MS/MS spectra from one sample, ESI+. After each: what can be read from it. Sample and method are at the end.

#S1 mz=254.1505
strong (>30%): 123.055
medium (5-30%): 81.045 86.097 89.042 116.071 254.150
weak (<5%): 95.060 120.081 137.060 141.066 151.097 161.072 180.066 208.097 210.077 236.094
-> [M+H]+ of C12H19N3O3; a weak lead is 2-(hexanoylamino)-3-(1H-imidazol-5-yl)propanoic acid, CCCCCC(=O)NC(Cc1cnc[nH]1)C(=O)O or something close to it. This scan alone may not settle the call. Elutes at 2.1 min.
Peak assignments: 81.045: C4H5N2+; 86.097: C5H12N+; 116.071: C5H10NO2+; 120.081: C8H10N+; 123.055: C6H7N2O+; 254.150: C12H20N3O3+ precursor
Candidates for C12H19N3O3 [M+H]+, with the chance of each: 2-(hexanoylamino)-3-(1H-imidazol-5-yl)propanoic acid, CCCCCC(=O)NC(Cc1cnc[nH]1)C(=O)O (27%); His-C6:0, CCCCCC(=O)NC(Cc1ncc[nH]1)C(=O)O (3%); not listed (70%)

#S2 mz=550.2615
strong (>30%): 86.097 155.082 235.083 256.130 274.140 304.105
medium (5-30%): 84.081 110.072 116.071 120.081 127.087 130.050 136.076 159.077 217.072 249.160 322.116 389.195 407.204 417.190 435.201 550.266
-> Low-mass fragments fit 159.077 C6H11N2O3+, 155.082 C7H11N2O2+, 136.076 C8H10NO+, 130.050 C5H8NO3+, 127.087 C6H11N2O+, 120.081 C8H10N+, 116.071 C5H10NO2+, 86.097 C5H12N+, 84.081 C5H10N+. Elutes at 2.1 min.

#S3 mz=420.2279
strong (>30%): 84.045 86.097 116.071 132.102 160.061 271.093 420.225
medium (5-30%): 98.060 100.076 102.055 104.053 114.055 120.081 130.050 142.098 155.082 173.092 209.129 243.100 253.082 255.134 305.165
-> Low-mass fragments fit 173.092 C7H13N2O3+, 142.098 C6H12N3O+, 132.102 C6H14NO2+, 130.050 C5H8NO3+, 120.081 C8H10N+, 116.071 C5H10NO2+, 114.055 C5H8NO2+, 102.055 C4H8NO2+, 100.076 C5H10NO+, 98.060 C5H8NO+, 86.097 C5H12N+, 84.045 C4H6NO+. Elutes at 2.1 min.

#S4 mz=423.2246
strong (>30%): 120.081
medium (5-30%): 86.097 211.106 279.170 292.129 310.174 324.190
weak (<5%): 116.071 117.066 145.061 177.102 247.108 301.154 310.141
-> Low-mass fragments fit 120.081 C8H10N+, 86.097 C5H12N+. Elutes at 2.3 min.

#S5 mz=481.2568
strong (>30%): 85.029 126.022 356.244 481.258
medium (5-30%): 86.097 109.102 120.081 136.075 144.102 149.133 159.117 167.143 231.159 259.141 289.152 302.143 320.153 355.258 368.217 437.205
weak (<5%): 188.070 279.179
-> Ion C21H41N2O8S+, likely [M+H]+ of C21H40N2O8S; structure open. This scan alone may not settle the call. Elutes at 2.4 min.
Peak assignments: 85.029: C4H5O2+; 86.097: C5H12N+; 109.102: C8H13+; 120.081: C8H10N+; 126.022: C2H8NO3S+; 136.075: C8H10NO+; 144.102: C7H14NO2+; 149.133: C11H17+; 159.117: C12H15+; 167.143: C11H19O+; 188.070: C11H10NO2+; 231.159: C12H23O4+; 302.143: C14H24NO4S+; 320.153: C14H26NO5S+; 355.258: C19H35N2O4+; 356.244: C19H34NO5+; 481.258: C21H41N2O8S+ precursor
Candidates for C21H40N2O8S [M+H]+, with the chance of each: C[N+](C)(C)CC(CC(=O)[O-])OC(=O)CCCCCCCCCCC(=O)NCCS(=O)(=O)O (in silico) (16%); not listed (84%)

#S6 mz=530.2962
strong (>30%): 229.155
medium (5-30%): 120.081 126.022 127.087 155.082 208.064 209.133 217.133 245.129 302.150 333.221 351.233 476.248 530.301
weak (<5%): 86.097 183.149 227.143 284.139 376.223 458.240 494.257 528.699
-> [M+H]+ of C27H39N5O6; a weak lead is CCC(C)C(NC(=O)C1CCCN1C(=O)C(Cc1ccccc1)NC(=O)C1CCCN1C(=O)CN)C(=O)O or something close to it. Class: Polypeptides. Elutes at 2.5 min.
Peak assignments: 86.097: C5H12N+; 120.081: C8H10N+; 127.087: C6H11N2O+; 155.082: C7H11N2O2+; 209.133: C16H17+; 217.133: C13H17N2O+; 227.143: C16H19O+; 229.155: C11H21N2O3+; 245.129: C14H17N2O2+; 302.150: C16H20N3O3+; 333.221: C24H29O+; 351.233: C24H31O2+; 530.301: C27H40N5O6+ precursor
Candidates for C27H39N5O6 [M+H]+, with the chance of each: CCC(C)C(NC(=O)C1CCCN1C(=O)C(Cc1ccccc1)NC(=O)C1CCCN1C(=O)CN)C(=O)O (19%); CC(C)CC(NC(=O)C1CCCN1C(=O)C(Cc1ccccc1)NC(=O)C1CCCN1C(=O)CN)C(=O)O (13%); not listed (68%)

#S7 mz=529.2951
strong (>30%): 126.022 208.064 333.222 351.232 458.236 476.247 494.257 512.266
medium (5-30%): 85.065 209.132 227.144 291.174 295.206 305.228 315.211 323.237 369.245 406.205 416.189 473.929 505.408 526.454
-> Tentative composition C26H45N2O7S+. Elutes at 2.6 min.
Peak assignments: 85.065: C5H9O+; 126.022: C2H8NO3S+; 208.064: C7H14NO4S+; 227.144: C16H19O+; 291.174: C13H27N2O3S+; 295.206: C13H31N2O3S+; 305.228: C23H29+; 369.245: C21H37O3S+; 416.189: C23H30NO4S+; 458.236: C26H36NO4S+ loss of H9NO3; 476.247: C26H38NO5S+ loss of 2 H2O + NH3; 494.257: C26H40NO6S+ loss of H2O + NH3; 512.266: C26H42NO7S+ loss of NH3

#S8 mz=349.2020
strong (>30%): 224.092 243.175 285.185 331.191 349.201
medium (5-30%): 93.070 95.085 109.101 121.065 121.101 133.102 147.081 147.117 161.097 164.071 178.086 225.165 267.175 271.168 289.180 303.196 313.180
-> Ion C20H29O5+, likely [M+H]+ of C20H28O5; structure open. Elutes at 2.7 min.
Peak assignments: 93.070: C7H9+; 95.085: C7H11+; 109.101: C8H13+; 121.065: C8H9O+; 121.101: C9H13+; 133.102: C10H13+; 147.081: C10H11O+; 147.117: C11H15+; 161.097: C11H13O+; 225.165: C17H21+; 243.175: C17H23O+; 267.175: C19H23O+ loss of CH6O4; 271.168: C18H23O2+ loss of C2H6O3; 285.185: C19H25O2+ loss of CH2O2 + H2O; 289.180: C18H25O3+ loss of C2H4O2; 303.196: C19H27O3+ loss of CH2O2; 313.180: C20H25O3+ loss of 2 H2O; 331.191: C20H27O4+ loss of H2O; 349.201: C20H29O5+ precursor

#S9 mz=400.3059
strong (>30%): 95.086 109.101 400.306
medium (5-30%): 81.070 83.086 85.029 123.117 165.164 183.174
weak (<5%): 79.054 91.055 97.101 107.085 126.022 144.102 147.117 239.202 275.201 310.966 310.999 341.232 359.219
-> Tentative composition C22H42NO5+. Elutes at 4.6 min.
Peak assignments: 81.070: C6H9+; 83.086: C6H11+; 85.029: C4H5O2+; 95.086: C7H11+; 97.101: C7H13+; 107.085: C8H11+; 109.101: C8H13+; 123.117: C9H15+; 144.102: C7H14NO2+; 165.164: C12H21+; 183.174: C12H23O+; 341.232: C19H33O5+ loss of C3H9N; 400.306: C22H42NO5+ precursor

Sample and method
Sample origin: Mus musculus
Mass spectrometer: Q Exactive
Sample metadata: material: feces
Dataset: IHCair BSH mouse fecal QE
Keywords: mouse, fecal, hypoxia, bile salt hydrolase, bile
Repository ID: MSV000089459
